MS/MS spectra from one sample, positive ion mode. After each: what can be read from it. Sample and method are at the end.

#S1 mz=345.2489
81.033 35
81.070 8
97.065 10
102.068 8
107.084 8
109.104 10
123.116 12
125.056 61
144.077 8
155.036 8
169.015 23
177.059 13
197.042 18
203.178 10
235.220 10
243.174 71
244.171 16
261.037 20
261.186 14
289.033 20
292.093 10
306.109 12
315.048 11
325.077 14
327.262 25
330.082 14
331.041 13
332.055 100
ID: Small ions: 144.077 C5H10N3O2+, 123.116 C9H15+, 81.070 C6H9+. RT 253 s.

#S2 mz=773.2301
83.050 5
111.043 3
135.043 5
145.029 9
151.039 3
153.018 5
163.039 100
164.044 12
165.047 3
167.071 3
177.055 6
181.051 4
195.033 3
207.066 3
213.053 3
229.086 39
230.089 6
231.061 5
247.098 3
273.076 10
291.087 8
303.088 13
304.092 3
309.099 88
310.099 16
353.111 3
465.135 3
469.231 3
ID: Tentatively COc1ccc(C2CC(=O)c3c(O)cc(OC4OC(COC5OC(C)C(O)C(O)C5O)C(O)C(OC(=O)C=Cc5ccc(O)c(O)c5)C4O)cc3O2)cc1O or a related isomer (C37H40O18, [M+H]+). RT 221 s.
Peak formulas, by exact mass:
83.050 = C5H7O+
145.029 = C9H5O2+
153.018 = C7H5O4+
163.039 = C9H7O3+
177.055 = C10H9O3+
229.086 = C14H13O3+
273.076 = C15H13O5+
291.087 = C15H15O6+
310.099 = C22H14O2+•

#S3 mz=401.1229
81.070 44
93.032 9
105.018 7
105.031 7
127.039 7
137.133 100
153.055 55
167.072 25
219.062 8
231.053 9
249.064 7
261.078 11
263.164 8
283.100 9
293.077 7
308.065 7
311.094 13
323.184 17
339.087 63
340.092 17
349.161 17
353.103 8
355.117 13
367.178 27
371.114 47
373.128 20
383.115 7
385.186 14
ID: Best ion formula, uncertain: C21H21O8+. RT 229 s.

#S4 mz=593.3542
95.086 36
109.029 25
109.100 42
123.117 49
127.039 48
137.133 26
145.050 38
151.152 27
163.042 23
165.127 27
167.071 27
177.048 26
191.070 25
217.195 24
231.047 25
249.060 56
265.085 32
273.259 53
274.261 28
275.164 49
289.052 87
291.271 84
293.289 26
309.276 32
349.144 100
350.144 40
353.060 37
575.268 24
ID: Best ion formula, uncertain: C29H53O12+. A better scan would help confirm this. RT 252 s.

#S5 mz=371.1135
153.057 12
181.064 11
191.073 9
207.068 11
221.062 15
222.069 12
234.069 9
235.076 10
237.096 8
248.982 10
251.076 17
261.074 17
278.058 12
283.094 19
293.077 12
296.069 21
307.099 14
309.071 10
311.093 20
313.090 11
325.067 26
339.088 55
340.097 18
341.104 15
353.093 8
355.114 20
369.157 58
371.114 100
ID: Best ion formula, uncertain: C20H19O7+. A better scan would help confirm this. RT 219 s.

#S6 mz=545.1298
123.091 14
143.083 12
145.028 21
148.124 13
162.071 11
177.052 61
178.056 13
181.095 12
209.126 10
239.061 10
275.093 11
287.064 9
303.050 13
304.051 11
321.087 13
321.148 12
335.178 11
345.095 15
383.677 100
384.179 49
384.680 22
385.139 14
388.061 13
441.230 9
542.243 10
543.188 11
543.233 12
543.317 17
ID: No annotation. RT 234 s.

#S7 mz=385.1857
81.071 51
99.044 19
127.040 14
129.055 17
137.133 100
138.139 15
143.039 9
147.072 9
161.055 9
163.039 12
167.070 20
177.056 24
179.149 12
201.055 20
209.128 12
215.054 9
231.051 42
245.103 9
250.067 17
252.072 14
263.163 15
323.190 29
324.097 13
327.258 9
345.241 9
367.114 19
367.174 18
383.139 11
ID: Best ion formula, uncertain: C19H29O8+. RT 229 s.
Peak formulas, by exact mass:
99.044 = C5H7O2+
127.040 = C6H7O3+
129.055 = C6H9O3+
137.133 = C10H17+
163.039 = C9H7O3+
167.070 = C9H11O3+
177.056 = C10H9O3+
201.055 = C12H9O3+
231.051 = C9H11O7+
245.103 = C11H17O6+

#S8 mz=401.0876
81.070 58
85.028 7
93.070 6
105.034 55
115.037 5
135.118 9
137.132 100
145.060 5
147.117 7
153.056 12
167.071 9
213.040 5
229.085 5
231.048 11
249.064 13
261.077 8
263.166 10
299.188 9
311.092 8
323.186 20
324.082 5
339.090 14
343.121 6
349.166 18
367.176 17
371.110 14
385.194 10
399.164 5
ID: Small ions: 147.117 C11H15+, 137.132 C10H17+, 93.070 C7H9+, 85.028 C4H5O2+, 81.070 C6H9+. Formula candidates: C18H17ClF3N2O3+ (score 0.40, explains 61%). RT 227 s.

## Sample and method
Species: Citrus sinensis
Mass spectrometer: maXis 4G
Preparation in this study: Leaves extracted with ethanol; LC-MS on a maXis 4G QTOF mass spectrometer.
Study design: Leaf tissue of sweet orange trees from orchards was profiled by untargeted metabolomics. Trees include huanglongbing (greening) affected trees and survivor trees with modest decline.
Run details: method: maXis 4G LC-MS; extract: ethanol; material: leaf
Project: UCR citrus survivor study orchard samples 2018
